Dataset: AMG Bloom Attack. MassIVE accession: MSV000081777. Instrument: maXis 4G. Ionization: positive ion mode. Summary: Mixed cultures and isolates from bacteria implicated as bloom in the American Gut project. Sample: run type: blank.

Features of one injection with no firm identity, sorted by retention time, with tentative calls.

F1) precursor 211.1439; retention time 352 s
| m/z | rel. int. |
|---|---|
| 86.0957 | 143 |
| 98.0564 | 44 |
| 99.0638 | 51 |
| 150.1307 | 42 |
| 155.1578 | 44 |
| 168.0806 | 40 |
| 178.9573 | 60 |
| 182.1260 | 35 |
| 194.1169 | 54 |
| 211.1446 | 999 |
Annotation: Ion formula probably C11H19N2O2+.

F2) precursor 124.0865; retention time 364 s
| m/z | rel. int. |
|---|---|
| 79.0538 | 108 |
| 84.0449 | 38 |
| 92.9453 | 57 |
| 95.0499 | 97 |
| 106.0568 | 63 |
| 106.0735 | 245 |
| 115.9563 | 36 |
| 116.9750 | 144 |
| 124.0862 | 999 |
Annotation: The ion is C6H10N3+. A better scan would help confirm this.

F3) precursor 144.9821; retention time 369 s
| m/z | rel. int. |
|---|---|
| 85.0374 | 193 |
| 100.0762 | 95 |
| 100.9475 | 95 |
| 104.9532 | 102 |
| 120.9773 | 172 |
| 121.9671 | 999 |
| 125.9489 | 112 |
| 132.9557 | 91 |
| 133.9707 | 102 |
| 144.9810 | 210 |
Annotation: Likely inorganic or metal-containing ion. A better scan would help confirm this. Estimated probability 0.78.

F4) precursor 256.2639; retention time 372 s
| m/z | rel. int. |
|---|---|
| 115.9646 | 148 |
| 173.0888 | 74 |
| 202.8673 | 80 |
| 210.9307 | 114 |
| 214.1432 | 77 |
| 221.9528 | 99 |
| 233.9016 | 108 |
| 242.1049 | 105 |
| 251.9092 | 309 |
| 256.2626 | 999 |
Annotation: Ion formula probably C16H34NO+. A better scan would help confirm this.

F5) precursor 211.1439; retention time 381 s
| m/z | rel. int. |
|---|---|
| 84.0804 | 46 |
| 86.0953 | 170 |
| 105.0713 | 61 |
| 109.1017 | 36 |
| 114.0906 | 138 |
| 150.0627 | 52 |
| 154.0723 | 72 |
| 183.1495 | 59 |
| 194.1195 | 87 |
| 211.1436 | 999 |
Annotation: [M+H]+ of C11H18N2O2; a weak lead is Cyclo(proline-leucine), CC(C)CC1NC(=O)C2CCCN2C1=O or something close to it. Estimated probability 0.61.
Chance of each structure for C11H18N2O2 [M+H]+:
  Cyclo(proline-leucine), CC(C)CC1NC(=O)C2CCCN2C1=O 44%
  CCCCC1NC(=O)C2CCCN2C1=O 7%
  other 49%
Peaks:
  211.1436 C11H19N2O2+ (precursor)
  183.1495 C10H19N2O+ loss of CO
  114.0906 C6H12NO+ loss of C5H7NO
  109.1017 C8H13+ loss of C3H6N2O2
  105.0713 C8H9+ loss of C3H10N2O2
  86.0953 C5H12N+ loss of C6H7NO2
  84.0804 C5H10N+ loss of C6H9NO2

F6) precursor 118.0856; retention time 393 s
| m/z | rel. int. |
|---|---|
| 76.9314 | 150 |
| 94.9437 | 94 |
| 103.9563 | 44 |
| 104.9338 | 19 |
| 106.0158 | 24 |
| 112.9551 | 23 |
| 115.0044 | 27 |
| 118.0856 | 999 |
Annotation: The ion is C5H12NO2+. A better scan would help confirm this.

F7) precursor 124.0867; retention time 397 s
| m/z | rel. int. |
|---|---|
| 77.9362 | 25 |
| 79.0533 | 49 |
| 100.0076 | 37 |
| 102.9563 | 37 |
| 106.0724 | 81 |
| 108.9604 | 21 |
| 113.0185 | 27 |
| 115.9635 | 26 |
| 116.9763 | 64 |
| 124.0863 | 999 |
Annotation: Ion formula probably C6H10N3+.

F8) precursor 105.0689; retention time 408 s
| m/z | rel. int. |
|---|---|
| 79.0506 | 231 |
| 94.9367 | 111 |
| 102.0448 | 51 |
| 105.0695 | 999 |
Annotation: The ion is C8H9+. A better scan would help confirm this.
